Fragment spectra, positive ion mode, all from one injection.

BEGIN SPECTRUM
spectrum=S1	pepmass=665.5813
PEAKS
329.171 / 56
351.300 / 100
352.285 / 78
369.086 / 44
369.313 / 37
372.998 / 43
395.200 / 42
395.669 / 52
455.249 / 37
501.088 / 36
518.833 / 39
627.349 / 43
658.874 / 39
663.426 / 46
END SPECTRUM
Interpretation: Tentative composition C40H77N2O5+. Some main peaks are unassigned, so the spectrum may be mixed. RT 387 s.

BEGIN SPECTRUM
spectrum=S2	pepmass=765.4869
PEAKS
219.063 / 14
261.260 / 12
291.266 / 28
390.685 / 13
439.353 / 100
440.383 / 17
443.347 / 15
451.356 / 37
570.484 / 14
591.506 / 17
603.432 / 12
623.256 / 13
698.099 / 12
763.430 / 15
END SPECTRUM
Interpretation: Mass differences fit C6H10O5 to 603.432. RT 391 s.

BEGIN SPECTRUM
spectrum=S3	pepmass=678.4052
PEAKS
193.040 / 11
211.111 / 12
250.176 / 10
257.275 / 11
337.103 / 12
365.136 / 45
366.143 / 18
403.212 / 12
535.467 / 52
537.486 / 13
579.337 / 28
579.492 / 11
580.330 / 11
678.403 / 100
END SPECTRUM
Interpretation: Ion C32H57N5NaO9+, likely [M+Na]+ of C32H57N5O9; structure open. Class: Peptidomimetics. Another ion of the same compound would help confirm this. (p = 0.91). RT 407 s.
Fragment ions: 678.403: precursor | 580.330: C26H47N5NaO8+ | 403.212: C23H31O6+ | 250.176: C10H24N3O4+

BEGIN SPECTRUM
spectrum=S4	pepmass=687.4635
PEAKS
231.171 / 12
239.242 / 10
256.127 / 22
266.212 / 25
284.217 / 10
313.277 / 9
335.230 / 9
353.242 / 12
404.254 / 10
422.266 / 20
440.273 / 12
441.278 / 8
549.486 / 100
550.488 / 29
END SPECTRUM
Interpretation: Tentative composition C33H63N6O9+. Another ion of the same compound would help confirm this. (p = 0.65). RT 421 s.
Fragment ions: 404.254: C24H36O5+• | 353.242: C19H33N2O4+ | 266.212: C16H28NO2+ | 231.171: C11H23N2O3+

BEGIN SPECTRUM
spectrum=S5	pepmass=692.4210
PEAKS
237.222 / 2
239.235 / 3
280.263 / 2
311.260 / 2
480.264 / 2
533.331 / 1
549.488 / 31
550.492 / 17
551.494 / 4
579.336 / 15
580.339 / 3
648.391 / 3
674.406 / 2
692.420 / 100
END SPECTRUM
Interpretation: Tentative composition C33H59N5NaO9+. A better scan would help confirm this. RT 422 s.

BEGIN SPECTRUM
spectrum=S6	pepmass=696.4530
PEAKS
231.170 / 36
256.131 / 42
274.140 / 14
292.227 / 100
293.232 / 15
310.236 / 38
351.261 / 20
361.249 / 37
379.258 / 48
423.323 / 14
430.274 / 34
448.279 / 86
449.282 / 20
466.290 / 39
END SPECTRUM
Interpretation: Tentatively Stephensiolide J, CCCCCCCCC=CCCCC(=O)NC1C(=O)NC(CO)C(=O)NC(CO)C(=O)NC(C(C)C)C(=O)NC(C(C)CC)C(=O)OC1C or a related isomer (C35H61N5O9, [M+H]+). Class: Peptidomimetics. (p = 0.50). RT 435 s.
Fragment ions: 466.290: C24H40N3O6+ | 448.279: C24H38N3O5+ | 430.274: C17H40N3O9+ | 423.323: C24H43N2O4+ | 361.249: C21H33N2O3+ | 310.236: C16H30N4O2+• | 292.227: C18H30NO2+ | 274.140: C11H20N3O5+ | 231.170: C11H23N2O3+
Chance of each structure for C35H61N5O9 [M+H]+: Stephensiolide J, CCCCCCCCC=CCCCC(=O)NC1C(=O)NC(CO)C(=O)NC(CO)C(=O)NC(C(C)C)C(=O)NC(C(C)CC)C(=O)OC1C: 0.16 | none of these: 0.84

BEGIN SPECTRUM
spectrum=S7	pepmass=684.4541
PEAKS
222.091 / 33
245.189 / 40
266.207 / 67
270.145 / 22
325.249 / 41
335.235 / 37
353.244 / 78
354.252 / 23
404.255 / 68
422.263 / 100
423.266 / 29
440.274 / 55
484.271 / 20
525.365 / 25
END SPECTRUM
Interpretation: Tentative composition C34H62N5O9+. (p = 0.57). RT 436 s.
Fragment ions: 525.365: C27H49N4O6+ | 440.274: C22H38N3O6+ | 422.263: C22H36N3O5+ | 404.255: C22H34N3O4+ | 354.252: C19H34N2O4+• | 353.244: C19H33N2O4+ | 325.249: C18H33N2O3+ | 270.145: C12H20N3O4+ | 266.207: C11H28N3O4+ | 245.189: C17H25O+ | 222.091: C15H12NO+
Chance of each structure for C34H61N5O9 [M+H]+: Stephensiolide K, CCCCCCCCCCCC(=O)NC1C(=O)NC(CO)C(=O)NC(CO)C(=O)NC(C(C)CC)C(=O)NC(C(C)CC)C(=O)OC1C: 0.37 | none of these: 0.63

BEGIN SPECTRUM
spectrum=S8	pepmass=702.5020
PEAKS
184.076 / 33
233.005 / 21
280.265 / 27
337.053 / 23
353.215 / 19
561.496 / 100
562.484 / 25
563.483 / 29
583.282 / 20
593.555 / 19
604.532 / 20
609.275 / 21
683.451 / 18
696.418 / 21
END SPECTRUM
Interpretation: Tentative composition C38H73NO8P+. A better scan would help confirm this. RT 440 s.

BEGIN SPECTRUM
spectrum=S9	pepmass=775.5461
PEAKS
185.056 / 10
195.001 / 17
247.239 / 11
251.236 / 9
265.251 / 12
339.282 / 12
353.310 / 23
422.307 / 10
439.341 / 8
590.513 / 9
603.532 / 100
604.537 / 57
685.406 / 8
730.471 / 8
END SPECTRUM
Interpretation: Tentative composition C42H80O10P+. RT 446 s.
Fragment ions: 603.532: C39H71O4+ | 439.341: C26H47O5+ | 265.251: C18H33O+ | 251.236: C17H31O+

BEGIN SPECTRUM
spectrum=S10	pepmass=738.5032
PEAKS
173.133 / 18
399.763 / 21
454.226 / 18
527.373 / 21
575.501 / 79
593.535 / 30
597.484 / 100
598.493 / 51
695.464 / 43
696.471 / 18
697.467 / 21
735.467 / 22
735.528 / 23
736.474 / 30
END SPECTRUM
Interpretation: Probably PE 34:2, C39H74NO8P, as [M+Na]+. Another ion of the same compound would help confirm this. (p = 0.71). RT 455 s.
Fragment ions: 695.464: C37H69NaO8P+ | 597.484: C37H66NaO4+

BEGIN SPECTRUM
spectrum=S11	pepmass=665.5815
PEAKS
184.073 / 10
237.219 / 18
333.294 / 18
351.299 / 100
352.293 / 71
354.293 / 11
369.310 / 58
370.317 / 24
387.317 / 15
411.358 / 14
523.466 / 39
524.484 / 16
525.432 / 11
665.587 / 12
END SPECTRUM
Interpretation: Ion C40H77N2O5+, likely [M+H]+ of C40H76N2O5; structure open. Class: Carboxylic acids and derivatives. A better scan would help confirm this. (p = 0.90). RT 457 s.
Fragment ions: 665.587: precursor | 411.358: C24H47N2O3+ | 369.310: C21H41N2O3+ | 354.293: C25H38O+• | 351.299: C21H39N2O2+ | 184.073: C9H12O4+•
Chance of each structure for C40H76N2O5 [M+H]+: CCCCCCCCCCCCCC(CC(=O)NC(CCCN)C(=O)O)OC(=O)CCCCCCCCCC1CC1CCCCCC: 0.19 | CCCCCCCCCC=CCCCCCCCC(=O)OC(CCCCCCCC)CCCCCCC(=O)NC(CCCN)C(=O)O: 0.16 | none of these: 0.65

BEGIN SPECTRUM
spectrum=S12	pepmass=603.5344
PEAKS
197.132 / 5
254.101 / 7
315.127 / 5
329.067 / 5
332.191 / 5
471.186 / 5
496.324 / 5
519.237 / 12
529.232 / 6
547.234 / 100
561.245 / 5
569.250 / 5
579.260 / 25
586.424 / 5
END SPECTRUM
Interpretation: Tentative composition C39H71O4+. Some main peaks are unassigned, so the spectrum may be mixed. RT 467 s.

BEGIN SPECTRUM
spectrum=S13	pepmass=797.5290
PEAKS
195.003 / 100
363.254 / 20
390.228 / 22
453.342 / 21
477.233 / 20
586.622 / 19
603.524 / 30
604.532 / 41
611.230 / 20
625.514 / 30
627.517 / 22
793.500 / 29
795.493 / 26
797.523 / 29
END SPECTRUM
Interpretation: Tentative composition C42H79NaO10P+. RT 472 s.

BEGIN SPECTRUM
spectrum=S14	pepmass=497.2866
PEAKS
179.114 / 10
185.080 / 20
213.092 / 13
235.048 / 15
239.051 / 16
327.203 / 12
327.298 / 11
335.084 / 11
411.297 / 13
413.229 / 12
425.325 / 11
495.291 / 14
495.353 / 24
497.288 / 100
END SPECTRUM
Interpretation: Tentative composition C28H42NaO6+. Another ion of the same compound would help confirm this. RT 482 s.

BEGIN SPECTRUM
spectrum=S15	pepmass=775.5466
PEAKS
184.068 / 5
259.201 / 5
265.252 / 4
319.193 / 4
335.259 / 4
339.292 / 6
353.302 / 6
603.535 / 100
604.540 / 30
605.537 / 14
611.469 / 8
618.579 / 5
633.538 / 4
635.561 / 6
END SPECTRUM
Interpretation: Ion C42H80O10P+, likely [M+H]+ of C42H79O10P; structure open. Class: Glycerophospholipids. (p = 0.99). RT 485 s.
Fragment ions: 635.561: C40H75O5+ | 633.538: C40H74O3P+ | 603.535: C39H71O4+ | 335.259: C21H35O3+ | 265.252: C18H33O+

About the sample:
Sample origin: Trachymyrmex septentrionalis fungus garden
Acquired on: maXis
Study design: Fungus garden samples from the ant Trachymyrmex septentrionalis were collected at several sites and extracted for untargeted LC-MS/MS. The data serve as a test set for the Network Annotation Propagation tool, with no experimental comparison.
Material: fungus garden
Extract: dichloromethane/methanol
Method: C18 reversed phase, ESI, maXis Q-TOF
Title: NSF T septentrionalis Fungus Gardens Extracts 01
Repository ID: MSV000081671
